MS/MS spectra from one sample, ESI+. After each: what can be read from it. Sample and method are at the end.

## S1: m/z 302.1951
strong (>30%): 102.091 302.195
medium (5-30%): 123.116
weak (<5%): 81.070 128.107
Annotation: [M+H]+ of C15H27NO5; best candidate, uncertain: CC1(C)CC(OC(=O)CCC(=O)O)CC(C)(C)N1CCO. (p = 0.65). Retention 0.6 min.
Structure candidates for C15H27NO5 [M+H]+, most likely first: 0.65 CC1(C)CC(OC(=O)CCC(=O)O)CC(C)(C)N1CCO; 0.05 CC1(C)CC(O)CC(C)(C)N1CCOC(=O)CCC(=O)O; 0.04 CCON1C(C)(C)CC(OC(=O)CCC(=O)O)CC1(C)C; 0.03 CC(O)N1C(C)(C)CC(OC(=O)CCC(=O)O)CC1(C)C; 0.23 none of these
Peak assignments: m/z 81.070 C6H9+; m/z 102.091 C5H12NO+; m/z 123.116 C9H15+ (loss of C6H13NO5); m/z 128.107 C7H14NO+ (loss of C8H14O4); m/z 302.195 C15H28NO5+ (precursor)

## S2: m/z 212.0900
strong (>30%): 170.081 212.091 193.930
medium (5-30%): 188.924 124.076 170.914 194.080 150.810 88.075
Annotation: Ion C10H14NO4+, likely [M+H]+ of C10H13NO4; structure open. (p = 0.74). Retention 0.6 min.
Peak assignments: m/z 88.075 C4H10NO+ (loss of C6H4O3); m/z 124.076 C7H10NO+ (loss of C3H4O3); m/z 170.081 C8H12NO3+ (loss of C2H2O); m/z 194.080 C10H12NO3+ (loss of H2O); m/z 212.091 C10H14NO4+ (precursor)

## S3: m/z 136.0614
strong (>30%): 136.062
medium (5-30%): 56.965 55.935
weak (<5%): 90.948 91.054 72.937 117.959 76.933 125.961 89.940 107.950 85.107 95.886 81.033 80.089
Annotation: Likely inorganic or metal-containing ion. (p = 0.80). Retention 0.9 min.

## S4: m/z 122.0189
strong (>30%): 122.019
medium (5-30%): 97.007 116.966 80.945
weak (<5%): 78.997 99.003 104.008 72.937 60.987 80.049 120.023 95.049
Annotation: Neutral losses: H2O to 104.008. Retention 1.0 min.

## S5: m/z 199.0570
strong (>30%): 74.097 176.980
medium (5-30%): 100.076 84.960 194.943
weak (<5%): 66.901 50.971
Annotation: Unassigned. Retention 0.9 min.

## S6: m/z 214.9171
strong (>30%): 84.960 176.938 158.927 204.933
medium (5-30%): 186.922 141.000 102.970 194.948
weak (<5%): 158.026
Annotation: Likely inorganic or metal-containing ion. (p = 0.80). Retention 0.6 min.

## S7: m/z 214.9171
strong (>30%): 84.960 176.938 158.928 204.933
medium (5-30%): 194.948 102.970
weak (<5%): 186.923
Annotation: Likely inorganic or metal-containing ion. (p = 0.80). Retention 1.2 min.

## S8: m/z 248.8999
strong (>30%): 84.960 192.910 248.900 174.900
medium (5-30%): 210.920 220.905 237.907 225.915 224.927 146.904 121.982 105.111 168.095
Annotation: Likely inorganic or metal-containing ion. (p = 0.80). Retention 1.1 min.

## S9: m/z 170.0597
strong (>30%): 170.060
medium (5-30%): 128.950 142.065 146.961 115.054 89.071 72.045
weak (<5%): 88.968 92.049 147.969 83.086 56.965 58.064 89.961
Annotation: [M+H-H2O]+ of C11H9NO2; best candidate, uncertain: Indoleacrylic acid, O=C(O)C=Cc1c[nH]c2ccccc12. Retention 0.8 min.

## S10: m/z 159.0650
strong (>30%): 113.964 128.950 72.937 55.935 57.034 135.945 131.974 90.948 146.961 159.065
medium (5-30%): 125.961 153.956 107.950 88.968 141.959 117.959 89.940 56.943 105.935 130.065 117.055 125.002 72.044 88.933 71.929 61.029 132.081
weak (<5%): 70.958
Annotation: Tentative composition C7H11O4+. This scan alone may not settle the call. Much of the strong signal is not assigned to this ion. Retention 1.1 min.

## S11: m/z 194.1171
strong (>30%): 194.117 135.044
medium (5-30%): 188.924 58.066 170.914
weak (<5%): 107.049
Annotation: Tentatively (4-carboxyphenyl)methyl-trimethylazanium, C[N+](C)(C)Cc1ccc(C(=O)O)cc1 or a related isomer (C11H16NO2, [M]+). Class: Benzene and substituted derivatives. (p = 0.52). Retention 0.7 min.
Structure candidates for C11H16NO2 [M]+, most likely first: 0.39 (4-carboxyphenyl)methyl-trimethylazanium, C[N+](C)(C)Cc1ccc(C(=O)O)cc1; 0.03 (3-carboxyphenyl)methyl-trimethylazanium, C[N+](C)(C)Cc1cccc(C(=O)O)c1; 0.58 none of these
Peak assignments: m/z 58.066 C3H8N+ (loss of C8H8O2); m/z 107.049 C7H7O+ (loss of C4H9NO); m/z 135.044 C8H7O2+ (loss of C3H9N); m/z 194.117 C11H16NO2+ (precursor)

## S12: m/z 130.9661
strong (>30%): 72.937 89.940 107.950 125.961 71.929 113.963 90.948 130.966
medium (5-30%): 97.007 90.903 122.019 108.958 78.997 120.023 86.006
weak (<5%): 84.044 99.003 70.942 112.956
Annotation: Reads as iron adduct ion (FeC2H5NO2+). (p = 0.97). Retention 1.1 min.

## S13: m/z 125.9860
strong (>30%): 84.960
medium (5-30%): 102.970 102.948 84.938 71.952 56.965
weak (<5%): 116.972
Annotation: Likely inorganic or metal-containing ion. (p = 0.80). Retention 1.1 min.

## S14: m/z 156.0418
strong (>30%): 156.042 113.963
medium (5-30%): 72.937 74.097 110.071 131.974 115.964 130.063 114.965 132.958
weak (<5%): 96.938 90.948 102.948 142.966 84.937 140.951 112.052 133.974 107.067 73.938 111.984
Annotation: Likely inorganic or metal-containing ion. This scan alone may not settle the call. (p = 0.78). Retention 0.7 min.

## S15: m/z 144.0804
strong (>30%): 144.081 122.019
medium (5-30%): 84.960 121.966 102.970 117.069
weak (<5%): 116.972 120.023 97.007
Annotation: Tentative composition C10H10N+. This spectrum alone may not be enough to confirm it. Retention 0.9 min.

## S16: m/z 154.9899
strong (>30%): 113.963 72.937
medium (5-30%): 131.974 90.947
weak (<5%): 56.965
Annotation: Likely inorganic or metal-containing ion. (p = 0.80). Retention 1.1 min.

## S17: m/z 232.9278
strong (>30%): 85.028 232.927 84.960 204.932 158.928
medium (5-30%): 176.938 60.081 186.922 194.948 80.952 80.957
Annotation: Likely inorganic or metal-containing ion. (p = 0.80). Retention 0.8 min.

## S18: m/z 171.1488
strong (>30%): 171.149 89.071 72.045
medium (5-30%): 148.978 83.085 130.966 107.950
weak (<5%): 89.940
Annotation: Ion C9H19N2O+, likely [M+H]+ of C9H18N2O; structure open. (p = 0.88). Retention 1.1 min.
Structure candidates for C9H18N2O [M+H]+, most likely first: 0.49 3-Cyclohexyl-1,1-dimethylurea, CN(C)C(=O)NC1CCCCC1; 0.51 none of these
Peak assignments: m/z 72.045 C3H6NO+ (loss of C6H13N); m/z 83.085 C6H11+ (loss of C3H8N2O); m/z 89.071 C3H9N2O+ (loss of C6H10); m/z 171.149 C9H19N2O+ (precursor)

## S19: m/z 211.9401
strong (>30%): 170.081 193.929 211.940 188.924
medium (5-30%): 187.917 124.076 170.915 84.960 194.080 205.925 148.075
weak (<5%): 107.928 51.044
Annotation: Likely inorganic or metal-containing ion. (p = 0.80). Retention 0.6 min.

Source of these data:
Sample origin: Mus musculus
Mass spectrometer: Q Exactive
Preparation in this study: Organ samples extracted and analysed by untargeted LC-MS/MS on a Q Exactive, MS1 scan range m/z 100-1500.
Sex: female
Material: lung
Project: ABX 3D Mouse Plates 22-28
